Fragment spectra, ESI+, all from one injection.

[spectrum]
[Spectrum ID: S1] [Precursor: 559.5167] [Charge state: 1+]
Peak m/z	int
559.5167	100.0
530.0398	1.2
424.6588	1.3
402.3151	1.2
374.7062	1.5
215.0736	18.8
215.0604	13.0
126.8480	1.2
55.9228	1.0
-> Composition C34H68N2NaO2+; not identified further. This ion alone may not settle the call. It comes off at 810 s.

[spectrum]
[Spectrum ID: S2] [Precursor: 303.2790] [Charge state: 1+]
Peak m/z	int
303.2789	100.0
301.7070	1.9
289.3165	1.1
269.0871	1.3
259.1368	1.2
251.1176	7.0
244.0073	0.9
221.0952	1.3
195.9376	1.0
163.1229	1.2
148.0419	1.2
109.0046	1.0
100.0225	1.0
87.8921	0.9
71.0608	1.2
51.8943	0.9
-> Small ions: 163.1229 C10H15N2+, 71.0608 C3H7N2+. It comes off at 736 s.

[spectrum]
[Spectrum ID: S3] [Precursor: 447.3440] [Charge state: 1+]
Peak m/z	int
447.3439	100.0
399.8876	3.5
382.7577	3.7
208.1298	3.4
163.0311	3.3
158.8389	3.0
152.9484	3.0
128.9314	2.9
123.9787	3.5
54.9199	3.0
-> Composition C26H48NaO4+; not identified further. This ion alone may not settle the call. It comes off at 756 s.

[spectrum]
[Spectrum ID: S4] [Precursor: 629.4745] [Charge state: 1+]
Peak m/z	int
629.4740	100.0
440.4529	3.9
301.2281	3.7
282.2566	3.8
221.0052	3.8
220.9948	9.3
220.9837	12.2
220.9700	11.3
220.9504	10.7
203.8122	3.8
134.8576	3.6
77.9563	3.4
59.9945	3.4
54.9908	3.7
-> Composition C37H66NaO6+; not identified further. This ion alone may not settle the call. It comes off at 850 s.

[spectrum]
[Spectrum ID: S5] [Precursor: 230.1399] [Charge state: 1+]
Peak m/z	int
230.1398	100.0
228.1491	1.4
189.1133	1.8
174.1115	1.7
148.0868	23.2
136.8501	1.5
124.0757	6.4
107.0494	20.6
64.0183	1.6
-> Small ions: 148.0868 C8H10N3+, 124.0757 C7H10NO+. It comes off at 763 s.

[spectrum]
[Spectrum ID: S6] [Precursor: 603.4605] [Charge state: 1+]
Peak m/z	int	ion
603.4590	36.3	C37H63O6+ (precursor)
585.4508	35.2	C37H61O5+ (loss of H2O)
493.5331	3.1
347.2217	8.4	C21H31O4+
313.2728	17.8
301.7051	5.6
296.8957	3.5
293.2074	3.8
273.1846	100.0	C18H25O2+
255.1732	6.9
245.1896	18.5	C17H25O+
242.0916	3.5
237.1646	4.2	C18H21+
227.1793	3.4
217.1944	3.7
175.1113	3.6
161.0960	22.2	C11H13O+
159.1170	3.3
147.0802	3.4
145.1014	5.8	C11H13+
140.1679	2.7
133.1013	5.3	C10H13+
131.0858	5.8	C10H11+
124.0656	3.0
119.0859	7.7	C9H11+
111.9720	3.2
109.1013	3.7
107.0860	4.3	C8H11+
95.0860	3.9
94.9612	3.0
93.0703	3.5
81.0705	5.9	C6H9+
71.0862	3.6
57.0708	2.9
-> Ion formula probably C37H63O6+. It comes off at 812 s.

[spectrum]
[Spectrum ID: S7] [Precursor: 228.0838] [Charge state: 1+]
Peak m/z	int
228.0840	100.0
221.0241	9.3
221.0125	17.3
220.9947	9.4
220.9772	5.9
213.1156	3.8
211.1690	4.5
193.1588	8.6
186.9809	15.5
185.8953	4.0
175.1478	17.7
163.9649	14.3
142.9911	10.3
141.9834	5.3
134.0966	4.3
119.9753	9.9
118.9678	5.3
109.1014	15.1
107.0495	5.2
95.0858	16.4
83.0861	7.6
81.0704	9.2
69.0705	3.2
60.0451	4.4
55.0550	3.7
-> Not annotated. It comes off at 755 s.

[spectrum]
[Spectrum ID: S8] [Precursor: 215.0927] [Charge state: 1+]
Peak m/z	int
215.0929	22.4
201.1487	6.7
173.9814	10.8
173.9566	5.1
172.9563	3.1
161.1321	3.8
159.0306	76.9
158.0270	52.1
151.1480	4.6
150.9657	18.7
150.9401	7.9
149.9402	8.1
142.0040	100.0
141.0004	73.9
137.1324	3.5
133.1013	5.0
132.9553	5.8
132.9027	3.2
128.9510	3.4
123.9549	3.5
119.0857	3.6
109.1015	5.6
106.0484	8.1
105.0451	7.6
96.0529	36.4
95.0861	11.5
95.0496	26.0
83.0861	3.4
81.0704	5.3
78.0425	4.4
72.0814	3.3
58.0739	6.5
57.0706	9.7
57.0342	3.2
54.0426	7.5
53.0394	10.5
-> Losses from the precursor: C4H8 to 159.0306, C6H10O5 to 53.0394. Small ions: 133.1013 C10H13+, 109.1015 C8H13+, 105.0451 C6H5N2+, 95.0861 C7H11+, 95.0496 C6H7O+, 81.0704 C6H9+. It comes off at 855 s.

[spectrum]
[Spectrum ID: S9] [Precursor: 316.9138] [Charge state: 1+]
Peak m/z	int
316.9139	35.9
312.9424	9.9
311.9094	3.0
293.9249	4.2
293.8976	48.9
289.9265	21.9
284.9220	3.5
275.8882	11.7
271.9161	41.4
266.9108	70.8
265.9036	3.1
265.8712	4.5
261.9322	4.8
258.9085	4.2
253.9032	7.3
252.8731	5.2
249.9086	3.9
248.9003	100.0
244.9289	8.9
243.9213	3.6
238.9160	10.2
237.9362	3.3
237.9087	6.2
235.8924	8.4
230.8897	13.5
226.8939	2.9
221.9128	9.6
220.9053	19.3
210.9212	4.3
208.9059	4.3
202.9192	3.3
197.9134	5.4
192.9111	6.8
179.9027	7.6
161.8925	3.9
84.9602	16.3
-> Likely inorganic or metal-containing ion. It comes off at 855 s.

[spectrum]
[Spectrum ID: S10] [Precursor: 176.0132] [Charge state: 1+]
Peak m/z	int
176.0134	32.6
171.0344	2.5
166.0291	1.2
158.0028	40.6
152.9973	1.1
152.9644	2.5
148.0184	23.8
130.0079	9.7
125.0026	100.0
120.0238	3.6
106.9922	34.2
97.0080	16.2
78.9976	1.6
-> Losses from the precursor: H2O to 158.0028, CO to 148.0184. It comes off at 863 s.

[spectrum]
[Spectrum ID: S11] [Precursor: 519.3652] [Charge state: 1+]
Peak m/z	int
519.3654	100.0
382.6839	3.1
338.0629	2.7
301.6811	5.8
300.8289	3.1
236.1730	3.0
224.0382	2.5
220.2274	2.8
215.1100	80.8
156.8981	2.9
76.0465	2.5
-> Ion formula probably C29H52NaO6+. This ion alone may not settle the call. It comes off at 752 s.

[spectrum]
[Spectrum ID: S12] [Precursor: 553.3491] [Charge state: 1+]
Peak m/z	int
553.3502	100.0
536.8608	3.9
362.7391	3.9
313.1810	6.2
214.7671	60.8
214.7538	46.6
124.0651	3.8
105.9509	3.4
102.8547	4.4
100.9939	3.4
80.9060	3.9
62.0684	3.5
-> Composition C29H54KO7+; not identified further. This ion alone may not settle the call. It comes off at 739 s.

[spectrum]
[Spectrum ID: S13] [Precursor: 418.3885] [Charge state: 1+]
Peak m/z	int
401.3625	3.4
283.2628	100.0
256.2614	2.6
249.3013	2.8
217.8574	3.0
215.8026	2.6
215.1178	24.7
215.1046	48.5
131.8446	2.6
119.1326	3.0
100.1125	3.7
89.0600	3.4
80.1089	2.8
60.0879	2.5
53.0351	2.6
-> Ion formula probably C24H52NO4+. This ion alone may not settle the call. Much of the strong signal is not assigned to this ion. It comes off at 809 s.

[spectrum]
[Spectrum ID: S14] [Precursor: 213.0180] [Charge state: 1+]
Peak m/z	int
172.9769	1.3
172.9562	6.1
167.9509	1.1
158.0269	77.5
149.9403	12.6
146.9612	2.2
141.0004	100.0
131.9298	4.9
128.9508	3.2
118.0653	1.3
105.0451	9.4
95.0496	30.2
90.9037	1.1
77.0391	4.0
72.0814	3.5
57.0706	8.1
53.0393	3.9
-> Probably not a sample metabolite as such: iron adduct ion, FeC6H14O3Na+. It comes off at 856 s.

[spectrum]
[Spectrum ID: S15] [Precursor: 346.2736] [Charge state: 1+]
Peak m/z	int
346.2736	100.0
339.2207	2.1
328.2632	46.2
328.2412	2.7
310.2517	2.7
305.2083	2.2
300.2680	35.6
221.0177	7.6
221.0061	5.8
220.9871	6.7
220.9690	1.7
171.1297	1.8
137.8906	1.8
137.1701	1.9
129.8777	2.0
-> Losses from the precursor: H2O to 328.2632, CH2O2 to 300.2680. It comes off at 759 s.

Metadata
Source given for the study: environmental samples
Sample metadata: method: laboratory 8; extract: PPL solid-phase extraction; material: algae extract 45% in marine DOM
Study: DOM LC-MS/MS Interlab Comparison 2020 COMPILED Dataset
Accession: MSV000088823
